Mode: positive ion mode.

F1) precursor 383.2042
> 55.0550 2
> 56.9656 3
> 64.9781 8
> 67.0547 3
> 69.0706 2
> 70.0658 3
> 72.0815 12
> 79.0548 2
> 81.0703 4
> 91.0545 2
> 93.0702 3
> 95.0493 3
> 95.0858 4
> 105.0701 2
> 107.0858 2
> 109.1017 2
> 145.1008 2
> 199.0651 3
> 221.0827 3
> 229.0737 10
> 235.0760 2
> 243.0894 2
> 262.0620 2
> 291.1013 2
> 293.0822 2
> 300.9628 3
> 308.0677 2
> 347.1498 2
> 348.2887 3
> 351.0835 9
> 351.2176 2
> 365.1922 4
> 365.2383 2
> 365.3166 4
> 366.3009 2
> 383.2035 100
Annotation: Small ions: 145.1008 C11H13+, 109.1017 C8H13+, 107.0858 C8H11+, 105.0701 C8H9+, 95.0858 C7H11+, 95.0493 C6H7O+, 93.0702 C7H9+, 91.0545 C7H7+, 81.0703 C6H9+, 79.0548 C6H7+, 72.0815 C4H10N+, 70.0658 C4H8N+, 69.0706 C5H9+, 67.0547 C5H7+, 55.0550 C4H7+. Commonly read as 91.0545 (benzyl or tropylium), 70.0658 (proline immonium), though other structures fit. The spectrum may be mixed. tR 5.9 min. Collision energy 40.

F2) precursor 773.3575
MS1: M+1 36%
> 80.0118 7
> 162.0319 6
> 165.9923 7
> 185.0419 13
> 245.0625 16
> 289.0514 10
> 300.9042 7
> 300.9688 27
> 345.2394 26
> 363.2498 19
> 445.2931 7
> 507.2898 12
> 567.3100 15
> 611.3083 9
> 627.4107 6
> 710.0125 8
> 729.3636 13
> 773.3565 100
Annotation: Ion formula probably C35H58NaO17+. A better scan would help confirm this. tR 5.9 min. Collision energy 40.

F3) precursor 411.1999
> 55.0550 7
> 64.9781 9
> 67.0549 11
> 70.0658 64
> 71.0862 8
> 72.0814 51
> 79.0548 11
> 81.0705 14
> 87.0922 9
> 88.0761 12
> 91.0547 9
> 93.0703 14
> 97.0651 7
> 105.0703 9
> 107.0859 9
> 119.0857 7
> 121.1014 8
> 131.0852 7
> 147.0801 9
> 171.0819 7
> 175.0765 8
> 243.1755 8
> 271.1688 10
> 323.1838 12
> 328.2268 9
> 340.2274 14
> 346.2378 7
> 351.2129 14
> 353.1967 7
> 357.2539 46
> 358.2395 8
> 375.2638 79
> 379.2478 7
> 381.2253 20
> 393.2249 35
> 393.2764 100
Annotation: Small ions: 131.0852 C10H11+, 121.1014 C9H13+, 119.0857 C9H11+, 107.0859 C8H11+, 105.0703 C8H9+, 97.0651 C6H9O+, 93.0703 C7H9+, 91.0547 C7H7+, 88.0761 C4H10NO+, 87.0922 C4H11N2+, 81.0705 C6H9+, 79.0548 C6H7+, 72.0814 C4H10N+, 71.0862 C5H11+, 70.0658 C4H8N+, 67.0549 C5H7+, 55.0550 C4H7+. Commonly read as 70.0658 (proline immonium), though other structures fit. The spectrum may be mixed. tR 5.9 min. Collision energy 40.

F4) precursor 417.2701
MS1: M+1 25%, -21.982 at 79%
> 70.0658 1 <C4H8N+>
> 72.0813 1
> 107.0497 1 <C7H7O+>
> 117.0698 1 <C9H9+>
> 123.0446 1 <C7H7O2+>
> 145.0643 1 <C10H9O+>
> 167.0703 16 <C9H11O3+>
> 168.0734 1
> 173.0602 2 <C11H9O2+>
> 181.0495 6 <C9H9O4+>
> 182.0540 1
> 191.0709 1 <C11H11O3+>
> 205.0869 1
> 233.0818 1
> 300.9597 1
> 301.1775 2 <C17H26NaO3+>
> 387.1434 2
> 399.2621 3 <C22H36N2NaO3+>
> 399.3222 1
> 417.2760 100 <C22H38N2NaO4+ (precursor)>
Annotation: Ion formula probably C22H38N2NaO4+. Another ion of the same compound would help confirm this. tR 5.9 min. Collision energy 40.

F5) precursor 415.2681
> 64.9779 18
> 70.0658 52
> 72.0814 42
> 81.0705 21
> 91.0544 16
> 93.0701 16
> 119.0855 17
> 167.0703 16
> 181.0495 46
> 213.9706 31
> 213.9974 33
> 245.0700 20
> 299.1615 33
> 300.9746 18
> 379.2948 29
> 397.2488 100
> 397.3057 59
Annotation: Small ions: 119.0855 C9H11+, 93.0701 C7H9+, 91.0544 C7H7+, 81.0705 C6H9+, 72.0814 C4H10N+, 70.0658 C4H8N+. Commonly read as 91.0544 (benzyl or tropylium), 70.0658 (proline immonium), though other structures fit. The spectrum may be mixed. tR 5.9 min. Collision energy 40.

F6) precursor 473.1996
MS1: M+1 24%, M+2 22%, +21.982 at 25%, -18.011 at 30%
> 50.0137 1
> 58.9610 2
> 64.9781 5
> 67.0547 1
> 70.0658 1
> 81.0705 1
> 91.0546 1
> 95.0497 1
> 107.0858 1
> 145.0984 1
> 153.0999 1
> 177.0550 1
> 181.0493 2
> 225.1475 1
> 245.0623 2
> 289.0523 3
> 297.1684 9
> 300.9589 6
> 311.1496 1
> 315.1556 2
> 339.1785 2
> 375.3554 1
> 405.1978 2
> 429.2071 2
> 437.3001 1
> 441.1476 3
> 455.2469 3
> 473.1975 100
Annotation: Neutral losses: C6H8O6 to 297.1684. Small ions: 107.0858 C8H11+, 95.0497 C6H7O+, 91.0546 C7H7+, 81.0705 C6H9+, 70.0658 C4H8N+, 67.0547 C5H7+. tR 5.9 min. Collision energy 40.

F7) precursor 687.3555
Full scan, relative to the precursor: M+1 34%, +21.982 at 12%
> 62.0561 2
> 68.9780 2
> 76.9592 2
> 185.0425 5 <C6H10NaO5+>
> 201.9346 2
> 203.0525 7 <C6H12NaO6+>
> 206.2623 3
> 207.0663 2 <C11H11O4+>
> 300.9629 9
> 322.0439 2
> 331.8948 2
> 343.1769 2 <C17H27O7+>
> 345.2379 6
> 347.0953 3 <C12H20NaO10+>
> 363.2512 3 <C20H36NaO4+>
> 507.2950 3 <C26H44NaO8+>
> 525.3029 20 <C26H46NaO9+>
> 526.3161 3 <C28H46O9+•>
> 687.3564 100 <C32H56NaO14+ (precursor)>
Annotation: C32H56NaO14+; most likely C32H56O14 as [M+Na]+. No structure assigned. tR 5.9 min. Collision energy 40.

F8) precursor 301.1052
> 55.0550 2 <C4H7+>
> 64.9779 3
> 79.0547 3 <C6H7+>
> 81.0704 3 <C6H9+>
> 91.0544 3 <C7H7+>
> 93.0700 3 <C7H9+>
> 95.0497 2 <C6H7O+>
> 95.0857 3 <C7H11+>
> 105.0698 3 <C8H9+>
> 107.0854 4 <C8H11+>
> 109.0651 2 <C7H9O+>
> 109.1012 2 <C8H13+>
> 119.0853 4 <C9H11+>
> 121.1011 3 <C9H13+>
> 145.0285 3 <C9H5O2+>
> 145.1007 3 <C11H13+>
> 149.0595 4 <C9H9O2+>
> 157.1003 2
> 159.1169 2 <C12H15+>
> 161.0960 3 <C11H13O+>
> 173.1333 2 <C13H17+>
> 177.0549 4 <C10H9O3+>
> 181.0649 4 <C13H9O+>
> 198.0676 4 <C13H10O2+•>
> 226.0621 3
> 241.0863 10 <C15H13O3+>
> 255.0634 2 <C13H12NaO4+>
> 258.0516 2 <C12H11NaO5+•>
> 269.0806 11
> 269.1346 8
> 273.1117 3 <C14H18NaO4+>
> 283.1703 2
> 283.2046 4
> 286.0477 3
> 286.0826 3 <C14H15NaO5+•>
> 301.1043 100 <C15H18NaO5+ (precursor)>
Annotation: Ion formula probably C15H18NaO5+. A better scan would help confirm this. The spectrum may be mixed. tR 5.9 min. Collision energy 40.

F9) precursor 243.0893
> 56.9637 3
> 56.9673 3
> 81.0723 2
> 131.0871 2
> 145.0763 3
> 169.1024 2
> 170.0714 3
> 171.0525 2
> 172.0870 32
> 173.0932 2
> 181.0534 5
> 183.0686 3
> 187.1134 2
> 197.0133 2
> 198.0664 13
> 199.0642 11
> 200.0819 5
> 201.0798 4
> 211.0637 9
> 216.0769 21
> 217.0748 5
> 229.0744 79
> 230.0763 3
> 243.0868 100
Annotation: Small ions: 172.0870 C10H10N3+. The spectrum may be mixed. tR 5.9 min. Collision energy 40.

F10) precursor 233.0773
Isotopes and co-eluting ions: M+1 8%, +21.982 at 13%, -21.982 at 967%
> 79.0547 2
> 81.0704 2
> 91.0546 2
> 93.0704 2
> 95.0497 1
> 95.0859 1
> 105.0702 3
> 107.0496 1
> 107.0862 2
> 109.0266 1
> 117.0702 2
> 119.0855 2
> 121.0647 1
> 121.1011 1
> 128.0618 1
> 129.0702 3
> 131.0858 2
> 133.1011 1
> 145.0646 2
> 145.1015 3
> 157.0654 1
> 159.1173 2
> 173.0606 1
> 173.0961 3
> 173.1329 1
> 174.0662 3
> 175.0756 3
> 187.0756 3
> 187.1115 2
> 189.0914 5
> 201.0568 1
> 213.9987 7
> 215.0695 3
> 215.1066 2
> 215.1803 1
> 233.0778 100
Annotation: Small ions: 133.1011 C10H13+, 131.0858 C10H11+, 121.1011 C9H13+, 119.0855 C9H11+, 117.0702 C9H9+, 107.0862 C8H11+, 107.0496 C7H7O+, 105.0702 C8H9+, 95.0859 C7H11+, 95.0497 C6H7O+, 93.0704 C7H9+, 91.0546 C7H7+, 81.0704 C6H9+, 79.0547 C6H7+. Commonly read as 91.0546 (benzyl or tropylium), though other structures fit. tR 5.9 min. Collision energy 40.

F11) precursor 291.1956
> 55.0550 19 <C4H7+>
> 67.0550 14 <C5H7+>
> 69.0706 20 <C5H9+>
> 79.0549 14 <C6H7+>
> 81.0705 29 <C6H9+>
> 83.0861 9 <C6H11+>
> 84.9602 15
> 91.0547 12 <C7H7+>
> 93.0703 19 <C7H9+>
> 95.0495 11 <C6H7O+>
> 95.0860 26 <C7H11+>
> 105.0703 12 <C8H9+>
> 107.0859 17 <C8H11+>
> 109.0649 11 <C7H9O+>
> 109.1015 15 <C8H13+>
> 119.0857 15 <C9H11+>
> 121.1012 13 <C9H13+>
> 123.1167 10 <C9H15+>
> 131.0856 10 <C10H11+>
> 133.1012 7 <C10H13+>
> 135.0805 14 <C9H11O+>
> 135.1171 8 <C10H15+>
> 145.1017 8 <C11H13+>
> 147.0803 10 <C10H11O+>
> 147.1169 7 <C11H15+>
> 149.0963 10 <C10H13O+>
> 209.0493 8
> 214.8724 8
> 214.8987 19
> 227.0589 19
> 245.0701 38
> 259.0501 16
> 263.0802 18
> 273.1845 26 <C18H25O2+>
> 274.2169 45
> 291.1958 100 <C18H27O3+ (precursor)>
Annotation: Ion formula C18H27O3+; adduct and structure open. The spectrum may be mixed. tR 5.9 min. Collision energy 40.

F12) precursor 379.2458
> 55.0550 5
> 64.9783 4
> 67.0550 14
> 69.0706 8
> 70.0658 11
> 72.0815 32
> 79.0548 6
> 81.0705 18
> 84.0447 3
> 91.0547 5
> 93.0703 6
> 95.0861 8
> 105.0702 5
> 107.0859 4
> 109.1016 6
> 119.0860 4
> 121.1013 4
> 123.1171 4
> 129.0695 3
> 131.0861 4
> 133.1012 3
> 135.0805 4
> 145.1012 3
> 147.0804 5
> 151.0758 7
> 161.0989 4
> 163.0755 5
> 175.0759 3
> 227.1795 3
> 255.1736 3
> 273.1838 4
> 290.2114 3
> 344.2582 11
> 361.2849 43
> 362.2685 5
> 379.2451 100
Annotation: Small ions: 145.1012 C11H13+, 133.1012 C10H13+, 131.0861 C10H11+, 129.0695 C10H9+, 123.1171 C9H15+, 121.1013 C9H13+, 119.0860 C9H11+, 109.1016 C8H13+, 107.0859 C8H11+, 105.0702 C8H9+, 95.0861 C7H11+, 93.0703 C7H9+, 91.0547 C7H7+, 84.0447 C4H6NO+, 81.0705 C6H9+, 79.0548 C6H7+, 72.0815 C4H10N+, 70.0658 C4H8N+, 69.0706 C5H9+, 67.0550 C5H7+, 55.0550 C4H7+. Commonly read as 70.0658 (proline immonium), though other structures fit. The spectrum may be mixed. tR 5.9 min. Collision energy 40.

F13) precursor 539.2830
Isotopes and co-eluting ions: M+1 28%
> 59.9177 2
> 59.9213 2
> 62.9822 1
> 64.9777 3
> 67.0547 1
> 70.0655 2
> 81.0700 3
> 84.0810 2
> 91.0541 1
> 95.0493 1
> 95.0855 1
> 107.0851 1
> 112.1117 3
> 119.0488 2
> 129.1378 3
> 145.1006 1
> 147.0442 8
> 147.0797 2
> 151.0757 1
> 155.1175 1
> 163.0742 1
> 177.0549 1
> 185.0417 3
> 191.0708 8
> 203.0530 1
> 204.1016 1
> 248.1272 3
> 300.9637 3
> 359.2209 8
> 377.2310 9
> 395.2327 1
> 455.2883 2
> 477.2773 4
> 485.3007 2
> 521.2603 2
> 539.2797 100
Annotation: Neutral losses: C6H10O5 to 377.2310, C6H12O6 to 359.2209. Small ions: 112.1117 C7H14N+, 107.0851 C8H11+, 95.0855 C7H11+, 95.0493 C6H7O+, 91.0541 C7H7+, 84.0810 C5H10N+, 81.0700 C6H9+, 70.0655 C4H8N+, 67.0547 C5H7+. Commonly read as 84.0810 (lysine or pipecolate immonium), 70.0655 (proline immonium), though other structures fit. tR 5.9 min. Collision energy 40.

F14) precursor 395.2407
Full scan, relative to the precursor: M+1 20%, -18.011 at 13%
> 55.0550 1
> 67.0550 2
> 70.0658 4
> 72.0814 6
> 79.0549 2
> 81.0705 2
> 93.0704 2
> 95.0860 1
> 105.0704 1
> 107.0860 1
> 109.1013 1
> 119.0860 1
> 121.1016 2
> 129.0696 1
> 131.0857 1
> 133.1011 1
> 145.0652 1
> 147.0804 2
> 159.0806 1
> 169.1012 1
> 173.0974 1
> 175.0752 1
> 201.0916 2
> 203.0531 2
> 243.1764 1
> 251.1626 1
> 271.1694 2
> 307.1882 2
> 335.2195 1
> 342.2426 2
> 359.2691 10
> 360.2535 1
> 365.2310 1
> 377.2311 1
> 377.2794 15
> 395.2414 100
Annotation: Small ions: 169.1012 C13H13+, 133.1011 C10H13+, 131.0857 C10H11+, 129.0696 C10H9+, 121.1016 C9H13+, 119.0860 C9H11+, 109.1013 C8H13+, 107.0860 C8H11+, 105.0704 C8H9+, 95.0860 C7H11+, 93.0704 C7H9+, 81.0705 C6H9+, 79.0549 C6H7+, 72.0814 C4H10N+, 70.0658 C4H8N+, 67.0550 C5H7+, 55.0550 C4H7+. Commonly read as 70.0658 (proline immonium), though other structures fit. tR 5.9 min. Collision energy 40.

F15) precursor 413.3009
> 67.0549 10 <C5H7+>
> 70.0658 51 <C4H8N+>
> 72.0814 11 <C4H10N+>
> 81.0704 16 <C6H9+>
> 87.0920 10 <C4H11N2+>
> 88.0763 9 <C4H10NO+>
> 95.0858 8 <C7H11+>
> 239.1257 8
> 325.1990 16
> 330.2424 8 <C21H32NO2+>
> 353.2291 22
> 359.2676 8
> 377.2789 36
> 395.2389 65
> 395.2907 70 <C22H39N2O4+>
> 396.2426 9
> 396.2936 7
> 413.2996 100 <C22H41N2O5+ (precursor)>
Annotation: Ion formula probably C22H41N2O5+. The spectrum may be mixed. tR 5.9 min. Collision energy 40.

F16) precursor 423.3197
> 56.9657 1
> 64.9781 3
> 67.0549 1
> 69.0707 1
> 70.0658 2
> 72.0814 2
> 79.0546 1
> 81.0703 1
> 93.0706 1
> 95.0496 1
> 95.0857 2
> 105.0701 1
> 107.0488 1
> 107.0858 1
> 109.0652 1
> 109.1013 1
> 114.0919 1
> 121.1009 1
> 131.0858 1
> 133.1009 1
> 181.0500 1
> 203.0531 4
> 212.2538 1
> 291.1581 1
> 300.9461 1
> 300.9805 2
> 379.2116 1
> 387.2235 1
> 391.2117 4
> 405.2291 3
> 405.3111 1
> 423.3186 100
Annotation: Small ions: 133.1009 C10H13+, 131.0858 C10H11+, 121.1009 C9H13+, 114.0919 C6H12NO+, 109.1013 C8H13+, 109.0652 C7H9O+, 107.0858 C8H11+, 105.0701 C8H9+, 95.0857 C7H11+, 95.0496 C6H7O+, 93.0706 C7H9+, 81.0703 C6H9+, 79.0546 C6H7+, 72.0814 C4H10N+, 70.0658 C4H8N+, 69.0707 C5H9+, 67.0549 C5H7+. Commonly read as 70.0658 (proline immonium), though other structures fit. The spectrum may be mixed. tR 5.9 min. Collision energy 40.

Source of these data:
Organism or sample type: Triticum aestivum
MS platform: Thermo Q Exactive HF-X Orbitrap
Strain: Zhoumai 22
Material: grain
Extract: 80% methanol
Method: positive polarity, C18
Run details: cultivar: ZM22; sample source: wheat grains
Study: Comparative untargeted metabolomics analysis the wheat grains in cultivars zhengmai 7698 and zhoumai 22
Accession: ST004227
